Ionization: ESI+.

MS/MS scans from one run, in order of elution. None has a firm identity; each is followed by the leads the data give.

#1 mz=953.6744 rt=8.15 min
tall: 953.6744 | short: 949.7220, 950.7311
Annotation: The ion is C48H98NaO16+. Another ion of the same compound would help confirm this.

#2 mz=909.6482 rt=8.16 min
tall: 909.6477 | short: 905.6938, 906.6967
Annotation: Best ion formula, uncertain: C46H94NaO15+. Another ion of the same compound would help confirm this.

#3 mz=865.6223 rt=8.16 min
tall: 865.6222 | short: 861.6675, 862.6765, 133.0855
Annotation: Best ion formula, uncertain: C44H90NaO14+. Another ion of the same compound would help confirm this.

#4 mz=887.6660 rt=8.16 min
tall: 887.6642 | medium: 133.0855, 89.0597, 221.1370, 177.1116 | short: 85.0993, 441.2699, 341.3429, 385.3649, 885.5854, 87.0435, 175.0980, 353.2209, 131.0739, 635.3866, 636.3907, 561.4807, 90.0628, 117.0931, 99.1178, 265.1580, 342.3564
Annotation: Best ion formula, uncertain: C46H95O15+. Another ion of the same compound would help confirm this.

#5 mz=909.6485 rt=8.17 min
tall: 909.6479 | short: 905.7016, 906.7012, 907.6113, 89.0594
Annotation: Best ion formula, uncertain: C46H94NaO15+. Another ion of the same compound would help confirm this.

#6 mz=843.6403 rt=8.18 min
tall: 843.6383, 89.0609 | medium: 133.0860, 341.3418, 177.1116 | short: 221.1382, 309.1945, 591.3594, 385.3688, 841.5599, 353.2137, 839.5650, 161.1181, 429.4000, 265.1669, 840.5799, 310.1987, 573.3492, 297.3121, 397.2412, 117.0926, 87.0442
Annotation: Best ion formula, uncertain: C44H91O14+. This scan alone may not settle the call. Estimated probability 0.72.
Peak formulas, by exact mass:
  843.6383 precursor
  591.3594 C26H55O14+
  573.3492 C26H53O13+
  385.3688 C24H49O3+
  341.3418 C22H45O2+
  221.1382 C10H21O5+
  177.1116 C8H17O4+
  161.1181 C8H17O3+
  133.0860 C6H13O3+
  87.0442 C4H7O2+

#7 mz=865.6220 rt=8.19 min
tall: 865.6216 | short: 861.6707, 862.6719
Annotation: Best ion formula, uncertain: C44H90NaO14+. Another ion of the same compound would help confirm this.

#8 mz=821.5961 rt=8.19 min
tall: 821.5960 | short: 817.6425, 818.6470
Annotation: Best ion formula, uncertain: C42H86NaO13+. Another ion of the same compound would help confirm this.

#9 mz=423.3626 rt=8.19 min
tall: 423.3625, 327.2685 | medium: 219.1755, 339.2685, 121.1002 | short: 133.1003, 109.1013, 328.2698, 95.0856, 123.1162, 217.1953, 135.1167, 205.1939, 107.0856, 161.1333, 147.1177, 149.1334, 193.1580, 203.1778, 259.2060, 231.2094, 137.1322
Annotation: Ion C30H47O+, likely [M+H]+ of C30H46O; structure open. Estimated probability 0.85.
Peak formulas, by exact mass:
  423.3625 precursor
  339.2685 C24H35O+ (loss of C6H12)
  327.2685 C23H35O+ (loss of C7H12)
  259.2060 C18H27O+
  219.1755 C15H23O+
  217.1953 C16H25+
  193.1580 C13H21O+
  161.1333 C12H17+
  149.1334 C11H17+
  147.1177 C11H15+
  137.1322 C10H17+
  135.1167 C10H15+
  133.1003 C10H13+
  123.1162 C9H15+
  109.1013 C8H13+
  107.0856 C8H11+
  95.0856 C7H11+

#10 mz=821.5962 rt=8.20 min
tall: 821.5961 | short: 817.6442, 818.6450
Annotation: Best ion formula, uncertain: C42H86NaO13+. Another ion of the same compound would help confirm this.

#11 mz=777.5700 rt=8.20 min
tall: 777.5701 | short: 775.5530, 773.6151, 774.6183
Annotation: Best ion formula, uncertain: C40H82NaO12+. Another ion of the same compound would help confirm this.

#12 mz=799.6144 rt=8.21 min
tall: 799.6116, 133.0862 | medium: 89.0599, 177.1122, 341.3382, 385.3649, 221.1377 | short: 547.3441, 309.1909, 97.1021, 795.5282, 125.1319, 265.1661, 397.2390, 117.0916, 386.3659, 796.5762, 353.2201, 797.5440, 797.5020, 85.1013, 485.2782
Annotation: Best ion formula, uncertain: C42H87O13+. Estimated probability 0.56.
Candidates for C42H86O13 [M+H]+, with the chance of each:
  CCCCCCCCCCCCCCCCCCOCCOCCOCCOCCOCCOCCOCCOCCOCCOCCOCCOCCO: 0.38
  something else: 0.62
Peak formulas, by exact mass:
  799.6116 precursor
  397.2390 C25H33O4+
  309.1909 C14H29O7+
  221.1377 C10H21O5+
  177.1122 C8H17O4+
  133.0862 C6H13O3+
  125.1319 C9H17+
  117.0916 C6H13O2+
  97.1021 C7H13+
  89.0599 C4H9O2+
  85.1013 C6H13+

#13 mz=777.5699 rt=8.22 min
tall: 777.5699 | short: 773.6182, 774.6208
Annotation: The ion is C40H82NaO12+. Another ion of the same compound would help confirm this.

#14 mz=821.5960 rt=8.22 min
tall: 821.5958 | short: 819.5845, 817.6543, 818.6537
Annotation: Best ion formula, uncertain: C42H86NaO13+. Another ion of the same compound would help confirm this.

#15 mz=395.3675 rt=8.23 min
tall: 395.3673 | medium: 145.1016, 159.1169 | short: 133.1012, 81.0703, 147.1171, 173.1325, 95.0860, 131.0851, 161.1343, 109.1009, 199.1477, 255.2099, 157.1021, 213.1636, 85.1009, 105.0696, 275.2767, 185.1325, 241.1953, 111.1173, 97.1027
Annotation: Best ion formula, uncertain: C29H47+. Class: Steroids and steroid derivatives. Estimated probability 0.88.
Candidates, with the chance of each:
  Ikshusterol, CCC(CCC(C)C1CCC2C3C(O)C=C4CC(O)CCC4(C)C3CCC12C)C(C)C as [M+H-2H2O]+: 0.19
  Stigmast-4-ene-3,6-diol, CCC(CCC(C)C1CCC2C3CC(O)C4=CC(O)CCC4(C)C3CCC12C)C(C)C as [M+H-2H2O]+: 0.04
  CCC(CCC(C)C1CCC2C3C=CC4=CC=CCC4(C)C3CCC12C)C(C)C as [M+H]+: 0.04
  something else: 0.73
Peak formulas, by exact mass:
  395.3673 precursor
  255.2099 C19H27+
  241.1953 C18H25+
  213.1636 C16H21+
  199.1477 C15H19+
  185.1325 C14H17+
  173.1325 C13H17+
  159.1169 C12H15+
  157.1021 C12H13+
  147.1171 C11H15+
  145.1016 C11H13+
  133.1012 C10H13+
  131.0851 C10H11+
  111.1173 C8H15+
  109.1009 C8H13+
  105.0696 C8H9+
  95.0860 C7H11+
  85.1009 C6H13+
  81.0703 C6H9+

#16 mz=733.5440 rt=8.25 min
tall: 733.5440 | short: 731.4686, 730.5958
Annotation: Best ion formula, uncertain: C38H78NaO11+. Another ion of the same compound would help confirm this.

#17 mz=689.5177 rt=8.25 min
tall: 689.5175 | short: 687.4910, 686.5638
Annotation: Best ion formula, uncertain: C36H74NaO10+. Another ion of the same compound would help confirm this.

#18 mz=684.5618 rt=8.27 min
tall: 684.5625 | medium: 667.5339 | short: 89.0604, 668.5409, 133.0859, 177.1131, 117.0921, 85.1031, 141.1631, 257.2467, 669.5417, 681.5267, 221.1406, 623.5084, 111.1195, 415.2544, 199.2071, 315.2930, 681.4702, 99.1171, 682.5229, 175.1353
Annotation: Tentatively CCCCCCCCCCCCCCCCCCOCCOCCOCCOCCOCCOCCOCCOCCOCCO or a related isomer (C36H74O10, [M+NH4]+). Class: Organooxygen compounds. Estimated probability 0.51.
Candidates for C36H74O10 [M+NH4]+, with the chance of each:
  CCCCCCCCCCCCCCCCCCOCCOCCOCCOCCOCCOCCOCCOCCOCCO: 0.41
  something else: 0.59
Peak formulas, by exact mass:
  684.5625 precursor
  667.5339 C36H75O10+ (loss of NH3)
  623.5084 C34H71O9+ (loss of C2H7NO)
  415.2544 C18H39O10+
  315.2930 C22H37N+•
  257.2467 C16H33O2+
  141.1631 C10H21+
  117.0921 C6H13O2+
  99.1171 C7H15+

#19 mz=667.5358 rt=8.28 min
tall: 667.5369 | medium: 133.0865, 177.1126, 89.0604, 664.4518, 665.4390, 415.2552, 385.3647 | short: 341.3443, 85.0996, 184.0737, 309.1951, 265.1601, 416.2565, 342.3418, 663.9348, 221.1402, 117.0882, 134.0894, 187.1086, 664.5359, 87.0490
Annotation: Ion C36H75O10+, likely [M+H]+ of C36H74O10; structure open.

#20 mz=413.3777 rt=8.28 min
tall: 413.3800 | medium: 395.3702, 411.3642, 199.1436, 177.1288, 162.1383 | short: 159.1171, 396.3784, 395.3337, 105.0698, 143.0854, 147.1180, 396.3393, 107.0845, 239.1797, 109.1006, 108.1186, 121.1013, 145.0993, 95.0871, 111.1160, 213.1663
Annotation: Best ion formula, uncertain: C29H49O+.

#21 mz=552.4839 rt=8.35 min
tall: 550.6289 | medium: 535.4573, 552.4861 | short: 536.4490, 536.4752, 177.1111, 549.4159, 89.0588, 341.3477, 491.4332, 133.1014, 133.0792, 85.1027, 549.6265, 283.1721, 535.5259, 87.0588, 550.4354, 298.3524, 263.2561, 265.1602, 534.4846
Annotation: The ion is C30H66NO7+. This scan alone may not settle the call.

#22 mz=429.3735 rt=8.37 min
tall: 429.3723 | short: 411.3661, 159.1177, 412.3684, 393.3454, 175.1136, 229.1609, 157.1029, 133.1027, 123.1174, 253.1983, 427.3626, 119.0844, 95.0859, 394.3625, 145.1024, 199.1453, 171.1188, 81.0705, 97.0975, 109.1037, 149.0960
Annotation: The ion is C29H49O2+. This scan alone may not settle the call.
